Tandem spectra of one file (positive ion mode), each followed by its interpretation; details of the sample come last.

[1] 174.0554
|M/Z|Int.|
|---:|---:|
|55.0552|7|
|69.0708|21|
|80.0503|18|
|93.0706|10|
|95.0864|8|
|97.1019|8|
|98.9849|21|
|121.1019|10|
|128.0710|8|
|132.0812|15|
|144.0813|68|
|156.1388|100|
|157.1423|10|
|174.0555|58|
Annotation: Ion formula probably C10H8NO2+. Another ion of the same compound would help confirm this. Some main peaks are unassigned, so the spectrum may be mixed. Eluted at 5.9 min.

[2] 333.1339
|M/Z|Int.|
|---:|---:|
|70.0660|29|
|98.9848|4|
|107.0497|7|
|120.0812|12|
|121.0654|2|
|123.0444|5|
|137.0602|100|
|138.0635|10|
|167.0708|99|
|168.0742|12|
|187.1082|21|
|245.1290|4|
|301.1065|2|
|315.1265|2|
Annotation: The ion at 167.0708 would be the monomer if this is a proton-bound dimer. Ranked ion formulas (unconfirmed): C10H27N2O6P2+ (74% of fragment height). Small ions: 120.0812 C8H10N+, 107.0497 C7H7O+, 70.0660 C4H8N+. Eluted at 6.0 min.

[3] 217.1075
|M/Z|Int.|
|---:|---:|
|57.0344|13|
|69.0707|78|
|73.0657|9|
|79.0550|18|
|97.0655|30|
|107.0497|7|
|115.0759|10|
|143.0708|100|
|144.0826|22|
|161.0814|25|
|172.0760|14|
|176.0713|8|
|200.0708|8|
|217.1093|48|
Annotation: C10H17O5+; most likely C10H16O5 as [M+H]+. No structure assigned. Eluted at 5.9 min.
Peak assignments: 217.1093 C10H17O5+ precursor; 161.0814 C7H13O4+ (loss of C3H4O); 143.0708 C7H11O3+ (loss of C3H6O2); 115.0759 C6H11O2+; 107.0497 C7H7O+; 97.0655 C6H9O+; 79.0550 C6H7+; 73.0657 C4H9O+; 69.0707 C5H9+; 57.0344 C3H5O+

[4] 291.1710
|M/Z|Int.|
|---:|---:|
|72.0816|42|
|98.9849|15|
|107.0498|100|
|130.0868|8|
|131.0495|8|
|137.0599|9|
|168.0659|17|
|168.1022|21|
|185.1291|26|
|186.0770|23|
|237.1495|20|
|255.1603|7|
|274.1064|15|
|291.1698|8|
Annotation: C16H23N2O3+; most likely C16H22N2O3 as [M+H]+. No structure assigned. Eluted at 5.9 min.
Peak assignments: 291.1698 C16H23N2O3+ precursor; 237.1495 C14H21O3+ (loss of C2H2N2); 185.1291 C9H17N2O2+; 168.1022 C9H14NO2+; 168.0659 C8H10NO3+; 137.0599 C8H9O2+; 131.0495 C9H7O+; 130.0868 C6H12NO2+; 107.0498 C7H7O+; 72.0816 C4H10N+

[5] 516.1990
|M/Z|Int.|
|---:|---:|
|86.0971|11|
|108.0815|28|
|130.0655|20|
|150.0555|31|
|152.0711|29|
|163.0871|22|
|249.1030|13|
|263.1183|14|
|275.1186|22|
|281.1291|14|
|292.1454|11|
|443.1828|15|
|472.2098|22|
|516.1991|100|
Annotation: C25H30N3O9+; most likely C25H29N3O9 as [M+H]+. No structure assigned. Eluted at 5.9 min.
Ranked candidates for C25H29N3O9 [M+H]+: 0.21 Cc1ncc(COC2OC(CO)C(O)C(O)C2O)c(C2NC(C(=O)O)Cc3c2[nH]c2ccccc32)c1O (in silico); 0.79 not listed
Peak assignments: 516.1991 C25H30N3O9+ precursor; 472.2098 C24H30N3O7+ (loss of CO2); 443.1828 C23H27N2O7+ (loss of C2H3NO2); 292.1454 C18H18N3O+; 281.1291 C17H17N2O2+; 275.1186 C18H15N2O+; 249.1030 C16H13N2O+; 163.0871 C9H11N2O+; 152.0711 C8H10NO2+; 150.0555 C8H8NO2+; 130.0655 C9H8N+; 108.0815 C7H10N+; 86.0971 C5H12N+

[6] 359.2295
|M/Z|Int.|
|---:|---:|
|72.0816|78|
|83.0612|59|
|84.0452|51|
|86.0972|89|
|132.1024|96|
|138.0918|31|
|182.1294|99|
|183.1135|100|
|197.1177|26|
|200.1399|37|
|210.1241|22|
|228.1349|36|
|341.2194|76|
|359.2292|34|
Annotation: Tentatively Gln-Val-Leu, CC(C)CC(NC(=O)C(NC(=O)C(N)CCC(N)=O)C(C)C)C(=O)O or a related isomer (C16H30N4O5, [M+H]+). Eluted at 6.0 min.
Ranked candidates for C16H30N4O5 [M+H]+: 0.17 Gln-Val-Leu, CC(C)CC(NC(=O)C(NC(=O)C(N)CCC(N)=O)C(C)C)C(=O)O; 0.12 Gln-Val-Ile, CCC(C)C(NC(=O)C(NC(=O)C(N)CCC(N)=O)C(C)C)C(=O)O; 0.71 not listed
Peak assignments: 359.2292 C16H31N4O5+ precursor; 341.2194 C16H29N4O4+ (loss of H2O); 228.1349 C10H18N3O3+; 210.1241 C10H16N3O2+; 200.1399 C9H18N3O2+; 197.1177 C11H17O3+; 183.1135 C9H15N2O2+; 182.1294 C9H16N3O+; 138.0918 C8H12NO+; 132.1024 C6H14NO2+; 86.0972 C5H12N+; 84.0452 C4H6NO+; 83.0612 C4H7N2+; 72.0816 C4H10N+

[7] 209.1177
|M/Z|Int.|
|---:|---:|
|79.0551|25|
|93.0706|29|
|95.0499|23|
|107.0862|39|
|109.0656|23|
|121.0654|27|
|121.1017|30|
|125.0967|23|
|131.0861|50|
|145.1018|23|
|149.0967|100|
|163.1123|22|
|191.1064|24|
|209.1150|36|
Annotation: The ion is C12H17O3+. A better scan would help confirm this. Eluted at 6.1 min.
Peak assignments: 163.1123 C11H15O+ (loss of CH2O2); 149.0967 C10H13O+ (loss of C2H4O2); 145.1018 C11H13+ (loss of CH2O2 + H2O); 131.0861 C10H11+ (loss of C2H6O3); 125.0967 C8H13O+ (loss of C4H4O2); 121.1017 C9H13+ (loss of C3H4O3); 121.0654 C8H9O+ (loss of C4H8O2); 109.0656 C7H9O+; 107.0862 C8H11+; 95.0499 C6H7O+; 93.0706 C7H9+; 79.0551 C6H7+

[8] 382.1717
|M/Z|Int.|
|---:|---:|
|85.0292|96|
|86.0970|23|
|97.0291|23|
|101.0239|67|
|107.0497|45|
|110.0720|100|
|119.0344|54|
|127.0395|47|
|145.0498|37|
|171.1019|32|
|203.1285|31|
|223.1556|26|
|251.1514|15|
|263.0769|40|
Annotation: Small ions: 127.0395 C6H7O3+, 119.0344 C4H7O4+, 110.0720 C5H8N3+, 107.0497 C7H7O+, 101.0239 C4H5O3+, 97.0291 C5H5O2+, 86.0970 C5H12N+, 85.0292 C4H5O2+. Eluted at 5.9 min.

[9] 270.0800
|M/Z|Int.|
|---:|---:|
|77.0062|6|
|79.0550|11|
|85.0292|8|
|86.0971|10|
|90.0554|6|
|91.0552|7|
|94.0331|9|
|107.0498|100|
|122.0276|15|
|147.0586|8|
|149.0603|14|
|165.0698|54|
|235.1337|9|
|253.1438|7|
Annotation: C12H16NO4S+; most likely C12H15NO4S as [M+H]+. No structure assigned. Likely class: Carboxylic acids and derivatives. Eluted at 5.9 min.
Peak assignments: 149.0603 C9H9O2+; 122.0276 C3H8NO2S+; 107.0498 C7H7O+; 94.0331 C2H8NOS+; 91.0552 C7H7+; 90.0554 C3H8NO2+; 86.0971 C5H12N+; 85.0292 C4H5O2+; 79.0550 C6H7+; 77.0062 C2H5OS+

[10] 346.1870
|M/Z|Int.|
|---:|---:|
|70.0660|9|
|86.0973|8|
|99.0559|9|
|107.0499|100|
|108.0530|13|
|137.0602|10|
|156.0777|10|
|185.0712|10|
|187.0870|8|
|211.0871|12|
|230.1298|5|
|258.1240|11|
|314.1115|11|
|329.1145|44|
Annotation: C16H28NO7+; most likely C16H24O7 as [M+NH4]+. No structure assigned. Eluted at 6.0 min.

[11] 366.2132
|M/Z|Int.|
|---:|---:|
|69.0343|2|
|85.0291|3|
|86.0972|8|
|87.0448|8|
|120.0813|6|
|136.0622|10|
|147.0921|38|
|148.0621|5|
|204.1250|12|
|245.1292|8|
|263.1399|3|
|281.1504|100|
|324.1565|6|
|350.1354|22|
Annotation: Small ions: 147.0921 C9H11N2+, 136.0622 C5H6N5+, 120.0813 C8H10N+, 87.0448 C4H7O2+, 86.0972 C5H12N+. Eluted at 5.9 min.

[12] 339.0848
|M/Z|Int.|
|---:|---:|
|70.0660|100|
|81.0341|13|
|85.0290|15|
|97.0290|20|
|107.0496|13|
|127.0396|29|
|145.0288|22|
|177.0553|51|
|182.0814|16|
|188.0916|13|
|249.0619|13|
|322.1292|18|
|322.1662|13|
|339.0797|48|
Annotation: Small ions: 127.0396 C6H7O3+, 107.0496 C7H7O+, 97.0290 C5H5O2+, 85.0290 C4H5O2+, 81.0341 C5H5O+, 70.0660 C4H8N+. Eluted at 5.9 min.

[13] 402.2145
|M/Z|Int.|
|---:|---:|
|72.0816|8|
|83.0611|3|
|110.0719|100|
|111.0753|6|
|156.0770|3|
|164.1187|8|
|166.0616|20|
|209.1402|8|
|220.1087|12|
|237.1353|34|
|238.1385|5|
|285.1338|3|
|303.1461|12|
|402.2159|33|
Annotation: Tentatively CC(C)C(N)C(=O)NC(Cc1cnc[nH]1)C(=O)NC(Cc1ccccc1)C(=O)O or a related isomer (C20H27N5O4, [M+H]+). Likely class: Polypeptides. Eluted at 6.0 min.
Ranked candidates for C20H27N5O4 [M+H]+: 0.43 CC(C)C(N)C(=O)NC(Cc1cnc[nH]1)C(=O)NC(Cc1ccccc1)C(=O)O; 0.57 not listed
Peak assignments: 402.2159 C20H28N5O4+ precursor; 303.1461 C15H19N4O3+ (loss of C5H9NO); 237.1353 C11H17N4O2+; 220.1087 C11H14N3O2+; 209.1402 C10H17N4O+; 166.0616 C7H8N3O2+; 164.1187 C9H14N3+; 110.0719 C5H8N3+; 72.0816 C4H10N+

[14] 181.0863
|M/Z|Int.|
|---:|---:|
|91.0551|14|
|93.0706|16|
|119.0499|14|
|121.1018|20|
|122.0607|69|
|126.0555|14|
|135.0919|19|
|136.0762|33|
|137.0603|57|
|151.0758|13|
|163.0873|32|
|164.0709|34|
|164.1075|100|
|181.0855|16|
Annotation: The ion is C10H13O3+. Some main peaks are unassigned, so the spectrum may be mixed. Eluted at 6.0 min.

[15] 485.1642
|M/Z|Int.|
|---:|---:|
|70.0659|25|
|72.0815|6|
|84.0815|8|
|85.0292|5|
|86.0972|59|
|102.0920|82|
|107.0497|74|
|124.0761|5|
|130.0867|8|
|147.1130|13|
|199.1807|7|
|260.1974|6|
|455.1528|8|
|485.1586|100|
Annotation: Small ions: 130.0867 C6H12NO2+, 124.0761 C7H10NO+, 107.0497 C7H7O+, 102.0920 C5H12NO+, 86.0972 C5H12N+, 85.0292 C4H5O2+, 84.0815 C5H10N+, 72.0815 C4H10N+, 70.0659 C4H8N+. Eluted at 6.0 min.

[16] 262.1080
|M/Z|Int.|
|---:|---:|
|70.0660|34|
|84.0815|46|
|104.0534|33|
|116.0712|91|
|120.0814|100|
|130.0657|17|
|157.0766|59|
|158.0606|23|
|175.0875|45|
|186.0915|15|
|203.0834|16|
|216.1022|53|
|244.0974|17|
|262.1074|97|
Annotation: Ion formula probably C14H16NO4+. Eluted at 6.1 min.
Peak assignments: 262.1074 C14H16NO4+ precursor; 244.0974 C14H14NO3+ (loss of H2O); 216.1022 C13H14NO2+ (loss of CH2O2); 186.0915 C12H12NO+ (loss of C2H4O3); 158.0606 C10H8NO+; 130.0657 C9H8N+; 120.0814 C8H10N+; 116.0712 C5H10NO2+; 84.0815 C5H10N+; 70.0660 C4H8N+

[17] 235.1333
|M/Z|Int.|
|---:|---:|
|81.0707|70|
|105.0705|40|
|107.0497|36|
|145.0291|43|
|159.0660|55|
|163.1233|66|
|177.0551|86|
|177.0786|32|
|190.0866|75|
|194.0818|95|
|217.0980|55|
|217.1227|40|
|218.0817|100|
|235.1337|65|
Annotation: The ion is C14H19O3+. Eluted at 6.0 min.
Peak assignments: 235.1337 C14H19O3+ precursor; 217.1227 C14H17O2+ (loss of H2O); 177.0551 C10H9O3+ (loss of C4H10); 107.0497 C7H7O+; 105.0705 C8H9+; 81.0707 C6H9+

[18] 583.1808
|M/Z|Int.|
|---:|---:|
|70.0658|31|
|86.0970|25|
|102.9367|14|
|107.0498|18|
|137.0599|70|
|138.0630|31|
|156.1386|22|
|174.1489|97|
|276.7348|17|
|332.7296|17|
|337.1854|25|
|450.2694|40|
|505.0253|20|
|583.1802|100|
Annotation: Small ions: 107.0498 C7H7O+, 86.0970 C5H12N+, 70.0658 C4H8N+. Eluted at 6.0 min.

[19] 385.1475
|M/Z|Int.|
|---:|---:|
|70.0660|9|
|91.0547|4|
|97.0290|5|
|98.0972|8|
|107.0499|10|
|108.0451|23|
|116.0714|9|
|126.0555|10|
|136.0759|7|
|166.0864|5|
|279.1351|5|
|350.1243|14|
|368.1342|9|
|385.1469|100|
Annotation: Small ions: 126.0555 C6H8NO2+, 116.0714 C5H10NO2+, 108.0451 C6H6NO+, 107.0499 C7H7O+, 98.0972 C6H12N+, 97.0290 C5H5O2+, 91.0547 C7H7+. Eluted at 6.0 min.

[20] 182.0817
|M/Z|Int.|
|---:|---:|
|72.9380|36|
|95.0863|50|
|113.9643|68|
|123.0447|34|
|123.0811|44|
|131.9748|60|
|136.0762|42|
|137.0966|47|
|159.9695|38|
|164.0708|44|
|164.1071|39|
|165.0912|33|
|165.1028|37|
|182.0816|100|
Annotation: Ion formula probably C9H12NO3+. Eluted at 6.0 min.

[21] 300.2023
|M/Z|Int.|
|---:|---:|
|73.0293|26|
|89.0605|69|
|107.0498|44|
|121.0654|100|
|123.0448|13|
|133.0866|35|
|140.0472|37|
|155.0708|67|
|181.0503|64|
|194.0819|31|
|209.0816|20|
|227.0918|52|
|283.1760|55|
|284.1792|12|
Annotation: Ion formula probably C12H30NO7+. Eluted at 5.9 min.
Ranked candidates for C12H26O7 [M+NH4]+: 0.30 Hexaethylene glycol, OCCOCCOCCOCCOCCOCCO; 0.70 not listed
Peak assignments: 283.1760 C12H27O7+ (loss of NH3); 155.0708 C8H11O3+; 140.0472 C7H8O3+•; 133.0866 C6H13O3+; 123.0448 C7H7O2+; 121.0654 C8H9O+; 107.0498 C7H7O+; 89.0605 C4H9O2+; 73.0293 C3H5O2+

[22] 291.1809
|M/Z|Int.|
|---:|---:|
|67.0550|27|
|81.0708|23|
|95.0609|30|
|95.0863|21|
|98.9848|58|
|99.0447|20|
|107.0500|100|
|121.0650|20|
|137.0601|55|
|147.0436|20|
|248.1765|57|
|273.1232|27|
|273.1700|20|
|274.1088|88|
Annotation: Ion formula probably C14H27O6+. Eluted at 6.0 min.

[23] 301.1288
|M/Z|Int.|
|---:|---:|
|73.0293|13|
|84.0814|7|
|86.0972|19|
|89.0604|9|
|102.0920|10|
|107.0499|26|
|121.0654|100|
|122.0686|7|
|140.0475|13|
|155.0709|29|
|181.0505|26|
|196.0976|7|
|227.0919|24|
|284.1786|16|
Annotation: Losses from the precursor: C6H10O4 to 155.0709, C6H12O6 to 121.0654. Small ions: 155.0709 C8H11O3+, 121.0654 C8H9O+, 107.0499 C7H7O+, 102.0920 C5H12NO+, 89.0604 C4H9O2+, 86.0972 C5H12N+, 84.0814 C5H10N+, 73.0293 C3H5O2+. Eluted at 6.0 min.

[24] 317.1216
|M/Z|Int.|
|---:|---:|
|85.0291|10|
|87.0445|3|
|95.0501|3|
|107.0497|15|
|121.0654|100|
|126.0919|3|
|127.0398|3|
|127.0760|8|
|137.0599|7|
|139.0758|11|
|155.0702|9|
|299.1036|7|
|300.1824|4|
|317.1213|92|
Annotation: C12H22NaO8+; most likely C12H22O8 as [M+Na]+. No structure assigned. A better scan would help confirm this. Eluted at 6.0 min.
Peak assignments: 317.1213 C12H22NaO8+ precursor; 155.0702 C8H11O3+; 139.0758 C8H11O2+; 137.0599 C8H9O2+; 127.0760 C7H11O2+; 121.0654 C8H9O+; 107.0497 C7H7O+; 85.0291 C4H5O2+

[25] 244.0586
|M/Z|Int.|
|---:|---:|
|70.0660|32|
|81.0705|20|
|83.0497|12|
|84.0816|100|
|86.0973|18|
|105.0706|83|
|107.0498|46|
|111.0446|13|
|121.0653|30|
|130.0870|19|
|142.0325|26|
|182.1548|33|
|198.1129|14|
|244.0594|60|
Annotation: Ion formula probably C11H11NNaO4+. Another ion of the same compound would help confirm this. Eluted at 6.1 min.

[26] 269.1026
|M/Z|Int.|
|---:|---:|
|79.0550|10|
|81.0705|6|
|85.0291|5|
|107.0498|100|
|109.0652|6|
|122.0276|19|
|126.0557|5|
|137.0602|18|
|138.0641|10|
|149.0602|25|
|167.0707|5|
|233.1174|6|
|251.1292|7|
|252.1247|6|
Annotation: C13H17O6+; most likely C13H16O6 as [M+H]+. No structure assigned. Eluted at 5.9 min.
Peak assignments: 167.0707 C9H11O3+; 149.0602 C9H9O2+; 137.0602 C8H9O2+; 109.0652 C7H9O+; 107.0498 C7H7O+; 85.0291 C4H5O2+; 81.0705 C6H9+; 79.0550 C6H7+

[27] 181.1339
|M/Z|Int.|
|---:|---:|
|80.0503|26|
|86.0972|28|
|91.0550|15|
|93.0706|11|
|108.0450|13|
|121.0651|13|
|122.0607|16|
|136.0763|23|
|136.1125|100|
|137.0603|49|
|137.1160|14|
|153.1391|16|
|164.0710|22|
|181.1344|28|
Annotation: Ion formula probably C10H17N2O+. Eluted at 5.9 min.
Peak assignments: 181.1344 C10H17N2O+ precursor; 153.1391 C9H17N2+ (loss of CO); 136.1125 C9H14N+ (loss of CH3NO); 136.0763 C8H10NO+ (loss of C2H7N); 122.0607 C7H8NO+ (loss of C3H9N); 121.0651 C8H9O+ (loss of C2H8N2); 108.0450 C6H6NO+ (loss of C4H11N); 93.0706 C7H9+ (loss of C3H8N2O); 91.0550 C7H7+ (loss of C3H10N2O); 86.0972 C5H12N+ (loss of C5H5NO); 80.0503 C5H6N+

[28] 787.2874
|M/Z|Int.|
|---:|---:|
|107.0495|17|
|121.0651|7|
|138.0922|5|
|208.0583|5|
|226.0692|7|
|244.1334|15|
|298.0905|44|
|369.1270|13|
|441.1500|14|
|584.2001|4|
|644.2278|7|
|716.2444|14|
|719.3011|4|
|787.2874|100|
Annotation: Small ions: 138.0922 C8H12NO+, 121.0651 C8H9O+, 107.0495 C7H7O+. Eluted at 5.9 min.

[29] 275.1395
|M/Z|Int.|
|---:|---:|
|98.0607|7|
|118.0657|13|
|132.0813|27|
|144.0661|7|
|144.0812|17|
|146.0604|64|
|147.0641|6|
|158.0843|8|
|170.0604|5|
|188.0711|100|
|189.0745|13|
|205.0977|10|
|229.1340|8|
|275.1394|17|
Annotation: Tentatively 3-(1H-indol-3-yl)-2-(2-methylpropanamido)propanoic acid, CC(C)C(=O)NC(Cc1c[nH]c2ccccc12)C(=O)O or a related isomer (C15H18N2O3, [M+H]+). Likely class: Indoles and derivatives. Eluted at 5.9 min.
Peak assignments: 275.1394 C15H19N2O3+ precursor; 229.1340 C14H17N2O+ (loss of CH2O2); 205.0977 C11H13N2O2+ (loss of C4H6O); 188.0711 C11H10NO2+ (loss of C4H9NO); 170.0604 C11H8NO+; 146.0604 C9H8NO+; 144.0812 C10H10N+; 144.0661 C6H10NO3+; 132.0813 C9H10N+; 118.0657 C8H8N+; 98.0607 C5H8NO+

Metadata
Organism or sample type: Cyrtopodium glutiniferum
MS platform: Q Exactive Plus
Study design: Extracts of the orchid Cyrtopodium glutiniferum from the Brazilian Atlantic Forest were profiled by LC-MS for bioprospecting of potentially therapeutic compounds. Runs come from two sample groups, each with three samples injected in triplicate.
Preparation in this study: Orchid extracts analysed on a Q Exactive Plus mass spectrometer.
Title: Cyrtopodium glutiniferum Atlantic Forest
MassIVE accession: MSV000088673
